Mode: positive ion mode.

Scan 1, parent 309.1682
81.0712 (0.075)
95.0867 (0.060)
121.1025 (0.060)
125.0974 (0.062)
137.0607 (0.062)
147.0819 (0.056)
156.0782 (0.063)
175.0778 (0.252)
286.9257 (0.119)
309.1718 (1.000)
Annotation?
Tentative composition C17H25O5+. The call may need more than this one scan. RT 3.0 min.

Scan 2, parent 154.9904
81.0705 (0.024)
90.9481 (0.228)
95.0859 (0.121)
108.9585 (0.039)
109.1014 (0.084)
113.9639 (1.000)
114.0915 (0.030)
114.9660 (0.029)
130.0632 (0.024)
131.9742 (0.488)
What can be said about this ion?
Reads as iron adduct ion (FeC4H7N2O+). RT 3.0 min.

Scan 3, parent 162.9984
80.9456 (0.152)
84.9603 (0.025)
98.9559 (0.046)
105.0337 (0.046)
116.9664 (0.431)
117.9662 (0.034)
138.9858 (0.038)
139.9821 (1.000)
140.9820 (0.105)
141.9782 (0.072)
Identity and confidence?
Likely inorganic or metal-containing ion. RT 3.0 min.

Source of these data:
Source given for the study: Homo sapiens
Instrument: Q Exactive
Preparation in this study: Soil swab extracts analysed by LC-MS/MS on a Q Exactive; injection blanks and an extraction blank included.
Health: post rupture
Material: soil beneath corpse left hip
Time: 6 days since placement
Setting: pine forest
Treatment: corpse decomposition
Data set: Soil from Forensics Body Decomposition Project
